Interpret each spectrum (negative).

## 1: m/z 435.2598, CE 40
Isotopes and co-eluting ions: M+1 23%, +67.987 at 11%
above 50% of base peak: 75.008 [C2H3O3-] | 15-50%: 57.034 [C3H5O-], 71.013 [C3H3O2-], 85.029 [C4H5O2-], 113.024 [C5H5O3-], 139.123, 254.311, 435.264 [precursor]
Interpretation: Ion C21H39O9-, likely [M-H]- of C21H40O9; structure open. Estimated probability 0.88. tR 591 s.
Chance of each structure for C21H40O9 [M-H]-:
- 0.15 CCCCCCCCCCCCOCC(O)COC1OC(C(=O)O)C(O)C(O)C1O (in silico)
- 0.06 CCCCCCCCCCCCOCC(CO)OC1OC(C(=O)O)C(O)C(O)C1O (in silico)
- 0.79 something else

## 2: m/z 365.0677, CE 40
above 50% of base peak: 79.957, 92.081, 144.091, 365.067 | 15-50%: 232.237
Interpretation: Ion C15H18NaO7S-, likely [M+Na-2H]- of C15H20O7S; structure open. This ion alone may not settle the call. Estimated probability 0.78. tR 593 s.

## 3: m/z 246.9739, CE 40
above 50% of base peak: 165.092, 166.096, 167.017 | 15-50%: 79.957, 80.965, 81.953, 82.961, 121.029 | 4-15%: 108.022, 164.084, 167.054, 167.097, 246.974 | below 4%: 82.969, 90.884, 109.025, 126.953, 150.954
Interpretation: Precursor loses SO3 to 167.017. Formula: undetermined. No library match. The spectrum may be mixed. tR 587 s.

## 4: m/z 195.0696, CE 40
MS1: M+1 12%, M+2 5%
above 50% of base peak: 96.960 [HO4S- (loss of C7H14)], 195.070 [precursor] | 4-15%: 79.957 | below 4%: 92.928, 95.952
Interpretation: Ion C7H15O4S-, likely [M-H]- of C7H16O4S; structure open. Estimated probability 0.86. tR 588 s.
Chance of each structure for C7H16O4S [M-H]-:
- 0.06 heptyl hydrogen sulfate, CCCCCCCOS(=O)(=O)O
- 0.05 [(2S)-5-methylhexan-2-yl] hydrogen sulfate, CC(C)CCC(C)OS(=O)(=O)O
- 0.89 something else

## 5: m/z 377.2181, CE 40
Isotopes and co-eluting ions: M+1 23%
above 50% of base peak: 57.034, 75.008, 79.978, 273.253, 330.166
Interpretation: Tentative composition C18H33O8-. tR 586 s.

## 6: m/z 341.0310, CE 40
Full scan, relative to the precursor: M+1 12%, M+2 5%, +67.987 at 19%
above 50% of base peak: 150.069 [C9H10O2-•], 193.087 [C11H13O3- (loss of CHNaO5S)], 273.044 [C11H13O6S- (loss of CHNaO2)] | 15-50%: 79.957 | below 4%: 59.013, 151.073, 203.001
Interpretation: Tentative composition C12H14NaO8S-. This ion alone may not settle the call. Estimated probability 0.86. tR 583 s.

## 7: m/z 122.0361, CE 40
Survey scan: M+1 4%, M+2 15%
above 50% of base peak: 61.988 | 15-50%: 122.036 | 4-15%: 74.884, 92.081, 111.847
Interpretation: Tentative composition C5H4N3O-. Some main peaks are unassigned, so the spectrum may be mixed. tR 583 s.

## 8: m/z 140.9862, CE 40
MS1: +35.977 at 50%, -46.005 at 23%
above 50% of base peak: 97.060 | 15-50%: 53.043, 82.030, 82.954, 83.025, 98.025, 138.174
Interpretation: Formula: undetermined. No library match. tR 590 s.

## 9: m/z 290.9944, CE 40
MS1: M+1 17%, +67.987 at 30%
above 50% of base peak: 143.050 [C10H7O- (loss of CHNaO5S)] | 15-50%: 223.007 [C10H7O4S- (loss of CHNaO2)] | below 4%: 79.957, 198.900
Interpretation: Ion C11H8NaO6S-, likely [M-H+HCOONa]- of C10H8O4S; structure open. This ion alone may not settle the call. Estimated probability 0.84. tR 598 s.

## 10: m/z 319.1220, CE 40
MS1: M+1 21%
above 50% of base peak: 79.957 | 15-50%: 191.075 [C8H15O3S- (loss of C6H8O3)] | 4-15%: 51.040, 59.013 [C2H3O2-], 63.962, 80.965 [HO3S-], 96.960 [HO4S-], 101.096, 143.108 [C8H15O2- (loss of C6H8O4S)]
Interpretation: Tentative composition C14H23O6S-. Estimated probability 0.53. tR 586 s.

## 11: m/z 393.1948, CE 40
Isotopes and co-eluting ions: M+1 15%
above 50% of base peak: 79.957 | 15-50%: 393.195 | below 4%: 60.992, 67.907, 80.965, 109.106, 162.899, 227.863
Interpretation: Tentative composition C18H33O7S-. Estimated probability 0.63. tR 585 s.
Chance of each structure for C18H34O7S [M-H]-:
- 0.34 1,4-diheptoxy-1,4-dioxobutane-2-sulfonic acid, CCCCCCCOC(=O)CC(C(=O)OCCCCCCC)S(=O)(=O)O
- 0.03 1-(2-ethylhexoxy)-4-hexoxy-1,4-dioxobutane-2-sulfonic acid, CCCCCCOC(=O)CC(C(=O)OCC(CC)CCCC)S(=O)(=O)O
- 0.63 something else

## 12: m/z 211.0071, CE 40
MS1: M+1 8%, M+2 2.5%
above 50% of base peak: 131.050 [C9H7O- (loss of SO3)] | 4-15%: 79.957, 130.043, 211.008 [precursor] | below 4%: 132.053
Interpretation: Ion C9H7O4S-, likely [M-H]- of C9H8O4S; structure open. Estimated probability 0.74. tR 585 s.
Chance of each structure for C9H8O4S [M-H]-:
- 0.04 2H-chromene-7-sulfonic acid, O=S(=O)(O)c1ccc2c(c1)OCC=C2
- 0.04 2-hydroperoxy-2-oxoisothiochromen-6-ol, O=S1(OO)=Cc2ccc(O)cc2C=C1
- 0.03 O=S(=O)(O)Oc1ccc2c(c1)C=CC2 (in silico)
- 0.89 something else

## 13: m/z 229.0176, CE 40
above 50% of base peak: 149.061 [C9H9O2- (loss of SO3)] | 15-50%: 68.995, 96.960 [HO4S- (loss of C9H8O)], 112.986 | 4-15%: 79.957, 129.093, 134.038, 182.989 | below 4%: 86.057
Interpretation: Tentative composition C9H9O5S-. Estimated probability 0.81. The spectrum may be mixed. tR 589 s.

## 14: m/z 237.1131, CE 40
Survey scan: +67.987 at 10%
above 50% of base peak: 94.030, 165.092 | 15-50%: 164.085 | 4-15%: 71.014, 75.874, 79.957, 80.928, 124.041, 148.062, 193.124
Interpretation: Precursor loses CO2 to 193.124. Formula: undetermined. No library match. tR 583 s.

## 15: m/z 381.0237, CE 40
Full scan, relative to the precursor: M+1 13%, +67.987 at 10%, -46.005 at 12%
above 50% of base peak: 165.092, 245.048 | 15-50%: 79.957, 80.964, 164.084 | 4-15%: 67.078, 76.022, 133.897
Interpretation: Ranked ion formulas (unconfirmed): C17H15Cl2N2O2S- (65% of fragment height). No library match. tR 586 s.

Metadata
Species: Canis lupus familiaris
Acquired on: Thermo Q Exactive Orbitrap
Study design: Serum metabolomes of diabetic dogs were compared with breed-matched healthy control dogs to test whether they resemble human type 1 diabetes. Untargeted LC-MS was run in positive and negative ion modes.
Material: serum
Run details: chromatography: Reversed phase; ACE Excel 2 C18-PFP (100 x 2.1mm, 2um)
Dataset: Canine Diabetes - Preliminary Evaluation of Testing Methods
